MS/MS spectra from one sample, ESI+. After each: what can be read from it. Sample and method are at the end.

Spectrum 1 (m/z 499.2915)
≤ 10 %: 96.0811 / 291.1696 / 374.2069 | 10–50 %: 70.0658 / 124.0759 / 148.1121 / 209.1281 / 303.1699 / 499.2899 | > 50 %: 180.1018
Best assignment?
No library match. No confident formula. Small ions: 124.0759 C7H10NO+, 70.0658 C4H8N+. tR 343 s.

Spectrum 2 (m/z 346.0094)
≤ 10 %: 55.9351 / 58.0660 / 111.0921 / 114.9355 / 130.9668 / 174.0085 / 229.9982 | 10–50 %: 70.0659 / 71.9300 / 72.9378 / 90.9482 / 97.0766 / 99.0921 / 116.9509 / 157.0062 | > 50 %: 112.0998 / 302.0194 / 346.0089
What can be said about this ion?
Likely iron adduct ion: FeC10H14N2O8+. tR 347 s.

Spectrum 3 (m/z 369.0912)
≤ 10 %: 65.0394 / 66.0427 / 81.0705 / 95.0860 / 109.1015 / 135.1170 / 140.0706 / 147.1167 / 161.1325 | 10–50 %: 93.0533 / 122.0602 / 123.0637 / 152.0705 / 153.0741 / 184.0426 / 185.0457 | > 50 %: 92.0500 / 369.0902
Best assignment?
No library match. No confident formula. Small ions: 135.1170 C10H15+, 122.0602 C7H8NO+, 109.1015 C8H13+, 95.0860 C7H11+, 92.0500 C6H6N+, 81.0705 C6H9+, 65.0394 C5H5+. tR 347 s.

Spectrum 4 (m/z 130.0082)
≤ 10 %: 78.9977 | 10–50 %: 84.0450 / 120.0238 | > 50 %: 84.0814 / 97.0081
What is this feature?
Likely aluminium adduct ion: AlC3H5NO3+. tR 350 s.

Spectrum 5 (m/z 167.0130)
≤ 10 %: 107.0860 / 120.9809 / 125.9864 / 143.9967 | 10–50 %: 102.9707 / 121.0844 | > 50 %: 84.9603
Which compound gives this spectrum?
Likely calcium adduct ion: CaC5H7N2O2+. A better scan would help confirm this. tR 347 s.

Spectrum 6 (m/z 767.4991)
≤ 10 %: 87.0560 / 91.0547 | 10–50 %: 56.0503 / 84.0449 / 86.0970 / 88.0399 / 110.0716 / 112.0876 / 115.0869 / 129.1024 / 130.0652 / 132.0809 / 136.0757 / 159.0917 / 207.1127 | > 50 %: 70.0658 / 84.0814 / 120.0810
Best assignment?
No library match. No confident formula. Small ions: 132.0809 C9H10N+, 130.0652 C9H8N+, 129.1024 C6H13N2O+, 120.0810 C8H10N+, 115.0869 C5H11N2O+, 112.0876 C5H10N3+, 110.0716 C5H8N3+, 91.0547 C7H7+, 88.0399 C3H6NO2+, 87.0560 C3H7N2O+, 86.0970 C5H12N+, 84.0814 C5H10N+, 84.0449 C4H6NO+, 70.0658 C4H8N+. tR 338 s.

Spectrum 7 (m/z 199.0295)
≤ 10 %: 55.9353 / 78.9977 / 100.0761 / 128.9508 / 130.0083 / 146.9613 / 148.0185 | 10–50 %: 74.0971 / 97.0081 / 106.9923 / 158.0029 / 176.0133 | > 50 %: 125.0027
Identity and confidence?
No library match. No confident formula. tR 347 s.

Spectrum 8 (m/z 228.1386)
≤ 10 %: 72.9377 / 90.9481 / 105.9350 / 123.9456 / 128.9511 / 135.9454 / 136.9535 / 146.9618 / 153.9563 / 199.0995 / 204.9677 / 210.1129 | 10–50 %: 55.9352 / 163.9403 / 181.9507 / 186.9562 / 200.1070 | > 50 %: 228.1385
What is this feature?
Likely inorganic or metal-containing ion. tR 335 s.

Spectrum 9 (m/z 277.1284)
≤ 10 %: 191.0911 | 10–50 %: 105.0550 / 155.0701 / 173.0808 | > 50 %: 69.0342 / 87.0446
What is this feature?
Likely 3R-[3R-(3R-Hydroxybutyryloxy)-butyryloxy)buteric acid, CC(O)CC(=O)OC(C)CC(=O)OC(C)CC(=O)O (C12H20O7, [M+H]+). Class: Carboxylic acids and derivatives. tR 340 s.
Fragment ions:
  173.0808 C8H13O4+
  155.0701 C8H11O3+
  105.0550 C4H9O3+
  87.0446 C4H7O2+
  69.0342 C4H5O+
Chance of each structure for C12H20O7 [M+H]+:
  3R-[3R-(3R-Hydroxybutyryloxy)-butyryloxy)buteric acid, CC(O)CC(=O)OC(C)CC(=O)OC(C)CC(=O)O, p=0.76
  something else, p=0.24

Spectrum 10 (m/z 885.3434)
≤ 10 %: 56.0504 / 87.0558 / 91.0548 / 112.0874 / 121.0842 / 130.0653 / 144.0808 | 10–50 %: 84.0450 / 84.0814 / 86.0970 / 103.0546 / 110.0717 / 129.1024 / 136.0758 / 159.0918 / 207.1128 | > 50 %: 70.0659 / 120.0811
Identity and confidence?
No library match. No confident formula. Small ions: 136.0758 C8H10NO+, 130.0653 C9H8N+, 129.1024 C6H13N2O+, 120.0811 C8H10N+, 112.0874 C5H10N3+, 110.0717 C5H8N3+, 103.0546 C8H7+, 91.0548 C7H7+, 87.0558 C3H7N2O+, 86.0970 C5H12N+, 84.0814 C5H10N+, 84.0450 C4H6NO+, 70.0659 C4H8N+. tR 337 s.

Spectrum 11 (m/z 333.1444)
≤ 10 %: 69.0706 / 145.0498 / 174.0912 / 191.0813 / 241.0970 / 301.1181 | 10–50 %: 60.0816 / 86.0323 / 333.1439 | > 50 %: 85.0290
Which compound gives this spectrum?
C17H21N2O5+; most likely C17H20N2O5 as [M+H]+. No structure assigned. A better scan would help confirm this. tR 346 s.
Fragment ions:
  333.1439 C17H21N2O5+ precursor
  191.0813 C10H11N2O2+
  174.0912 C11H12NO+
  145.0498 C6H9O4+
  85.0290 C4H5O2+
  69.0706 C5H9+
  60.0816 C3H10N+

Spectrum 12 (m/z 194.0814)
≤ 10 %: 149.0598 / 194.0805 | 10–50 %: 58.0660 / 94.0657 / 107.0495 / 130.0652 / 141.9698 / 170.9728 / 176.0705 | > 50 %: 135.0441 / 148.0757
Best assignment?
Tentatively 4-Anilino-4-oxobutanoic acid, O=C(O)CCC(=O)Nc1ccccc1 (C10H11NO3, [M+H]+). tR 353 s.
Fragment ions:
  194.0805 C10H12NO3+ precursor
  176.0705 C10H10NO2+ loss of H2O
  149.0598 C9H9O2+ loss of CH3NO
  148.0757 C9H10NO+ loss of CH2O2
  135.0441 C8H7O2+ loss of C2H5NO
  130.0652 C9H8N+ loss of CH2O2 + H2O
  107.0495 C7H7O+ loss of C3H5NO2
  94.0657 C6H8N+
  58.0660 C3H8N+
Chance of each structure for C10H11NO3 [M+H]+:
  4-Anilino-4-oxobutanoic acid, O=C(O)CCC(=O)Nc1ccccc1, p=0.54
  something else, p=0.46

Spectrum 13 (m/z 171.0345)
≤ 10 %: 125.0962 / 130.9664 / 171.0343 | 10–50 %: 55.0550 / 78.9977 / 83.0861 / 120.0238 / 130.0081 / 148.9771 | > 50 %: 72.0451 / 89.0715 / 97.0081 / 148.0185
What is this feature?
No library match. No confident formula. tR 344 s.

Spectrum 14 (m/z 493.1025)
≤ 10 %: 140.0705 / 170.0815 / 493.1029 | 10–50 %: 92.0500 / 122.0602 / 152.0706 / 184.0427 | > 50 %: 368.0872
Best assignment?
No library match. No confident formula. Small ions: 122.0602 C7H8NO+, 92.0500 C6H6N+. tR 350 s.

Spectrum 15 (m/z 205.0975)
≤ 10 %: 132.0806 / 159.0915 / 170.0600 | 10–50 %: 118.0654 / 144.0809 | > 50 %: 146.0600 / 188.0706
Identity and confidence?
Likely Tryptophan, NC(Cc1c[nH]c2ccccc12)C(=O)O (C11H12N2O2, [M+H]+). Class: Indoles and derivatives. tR 337 s.
Fragment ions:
  188.0706 C11H10NO2+ loss of NH3
  170.0600 C11H8NO+ loss of H2O + NH3
  159.0915 C10H11N2+ tryptophan immonium
  146.0600 C9H8NO+ loss of C2H5NO
  144.0809 C10H10N+ loss of CH3NO2
  132.0806 C9H10N+ (*Cc1c[nH]c2ccccc12)
  118.0654 C8H8N+ (*c1c[nH]c2ccccc12)
Chance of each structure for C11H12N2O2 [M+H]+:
  Tryptophan, NC(Cc1c[nH]c2ccccc12)C(=O)O, p=0.83
  something else, p=0.17

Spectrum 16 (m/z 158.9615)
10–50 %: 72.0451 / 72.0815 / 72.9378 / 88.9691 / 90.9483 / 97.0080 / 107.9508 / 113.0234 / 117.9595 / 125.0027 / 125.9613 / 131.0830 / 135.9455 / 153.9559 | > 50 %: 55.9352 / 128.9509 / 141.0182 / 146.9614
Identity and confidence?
Likely iron adduct ion: FeC3H5NO3+. tR 353 s.

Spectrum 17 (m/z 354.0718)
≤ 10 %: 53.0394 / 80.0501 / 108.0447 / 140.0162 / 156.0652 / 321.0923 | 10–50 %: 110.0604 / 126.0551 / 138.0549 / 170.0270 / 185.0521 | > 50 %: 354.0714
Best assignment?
Likely 4'-O-Demethyl pantoprazole sulfide, COc1c(CSc2nc3ccc(OC(F)F)cc3[nH]2)[nH]ccc1=O (C15H13F2N3O3S, [M+H]+). Class: Benzimidazoles. tR 348 s.
Fragment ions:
  354.0714 C15H14F2N3O3S+ precursor
  170.0270 C7H8NO2S+ (*SCc1[nH]ccc(=O)c1OC)
  138.0549 C7H8NO2+ (*Cc1[nH]ccc(=O)c1OC)
  126.0551 C6H8NO2+ (*c1[nH]ccc(=O)c1OC)
  110.0604 C6H8NO+
  108.0447 C6H6NO+
  53.0394 C4H5+
Chance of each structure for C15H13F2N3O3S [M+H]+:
  4'-O-Demethyl pantoprazole sulfide, COc1c(CSc2nc3ccc(OC(F)F)cc3[nH]2)[nH]ccc1=O, p=0.70
  something else, p=0.30

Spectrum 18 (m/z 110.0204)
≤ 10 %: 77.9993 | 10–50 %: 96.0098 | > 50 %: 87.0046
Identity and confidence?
Likely magnesium adduct ion: MgC2H4N3O+. tR 344 s.

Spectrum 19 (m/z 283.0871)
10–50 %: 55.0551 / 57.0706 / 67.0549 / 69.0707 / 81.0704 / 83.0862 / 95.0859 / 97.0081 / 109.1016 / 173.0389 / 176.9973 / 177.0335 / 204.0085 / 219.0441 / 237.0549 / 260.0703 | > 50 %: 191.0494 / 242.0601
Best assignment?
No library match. No confident formula. Small ions: 83.0862 C6H11+, 81.0704 C6H9+, 69.0707 C5H9+, 67.0549 C5H7+, 57.0706 C4H9+. tR 333 s.

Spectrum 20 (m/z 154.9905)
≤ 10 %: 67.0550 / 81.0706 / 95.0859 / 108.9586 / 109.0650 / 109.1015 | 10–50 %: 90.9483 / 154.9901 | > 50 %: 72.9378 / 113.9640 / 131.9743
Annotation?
Likely inorganic or metal-containing ion. tR 336 s.

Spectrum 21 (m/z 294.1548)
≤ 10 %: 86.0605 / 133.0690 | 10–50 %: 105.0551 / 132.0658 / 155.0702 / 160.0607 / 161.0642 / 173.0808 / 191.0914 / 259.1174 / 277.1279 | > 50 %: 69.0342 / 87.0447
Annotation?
Likely 3R-[3R-(3R-Hydroxybutyryloxy)-butyryloxy)buteric acid, CC(O)CC(=O)OC(C)CC(=O)OC(C)CC(=O)O (C12H20O7, [M+NH4]+). tR 340 s.
Fragment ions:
  191.0914 C8H15O5+
  173.0808 C8H13O4+
  160.0607 C6H10NO4+
  155.0702 C8H11O3+
  105.0551 C4H9O3+
  87.0447 C4H7O2+
  69.0342 C4H5O+
Chance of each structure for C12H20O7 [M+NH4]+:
  3R-[3R-(3R-Hydroxybutyryloxy)-butyryloxy)buteric acid, CC(O)CC(=O)OC(C)CC(=O)OC(C)CC(=O)O, p=0.71
  2-[3-(4-hydroxybutanoyloxy)butanoyloxy]butanoic acid, CCC(OC(=O)CC(C)OC(=O)CCCO)C(=O)O, p=0.04
  something else, p=0.25

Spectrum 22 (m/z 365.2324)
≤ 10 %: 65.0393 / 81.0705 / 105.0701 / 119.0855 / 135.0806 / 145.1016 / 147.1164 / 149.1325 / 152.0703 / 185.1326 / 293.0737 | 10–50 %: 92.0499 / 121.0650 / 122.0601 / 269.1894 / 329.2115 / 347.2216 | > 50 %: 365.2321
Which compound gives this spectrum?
Best ion formula, uncertain: C21H33O5+. tR 341 s.

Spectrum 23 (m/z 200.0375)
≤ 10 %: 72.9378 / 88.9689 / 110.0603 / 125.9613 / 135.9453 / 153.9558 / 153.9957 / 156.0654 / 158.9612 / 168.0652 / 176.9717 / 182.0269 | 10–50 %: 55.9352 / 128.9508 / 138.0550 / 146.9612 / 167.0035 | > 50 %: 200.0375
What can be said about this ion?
Ion formula C8H10NO3S+; adduct and structure open. A better scan would help confirm this. tR 344 s.

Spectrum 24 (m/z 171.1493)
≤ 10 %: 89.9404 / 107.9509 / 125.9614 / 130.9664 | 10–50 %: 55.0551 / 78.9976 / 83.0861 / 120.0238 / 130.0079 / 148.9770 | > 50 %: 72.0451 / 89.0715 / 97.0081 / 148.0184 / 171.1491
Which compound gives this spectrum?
C9H19N2O+; most likely C9H18N2O as [M+H]+. No structure assigned. Much of the strong signal is not assigned to this ion. tR 338 s.

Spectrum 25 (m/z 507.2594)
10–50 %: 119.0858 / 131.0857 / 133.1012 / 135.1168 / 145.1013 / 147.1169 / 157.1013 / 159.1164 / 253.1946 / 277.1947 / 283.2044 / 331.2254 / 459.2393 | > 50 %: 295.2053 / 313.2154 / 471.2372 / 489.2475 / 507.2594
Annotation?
Best ion formula, uncertain: C27H39O9+. A better scan would help confirm this. tR 335 s.

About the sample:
Sample origin: Homo sapiens
Study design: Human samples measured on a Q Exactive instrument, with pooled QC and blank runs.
Sample: method: Q Exactive
Project: data grenoble-08-06-2020-blabla
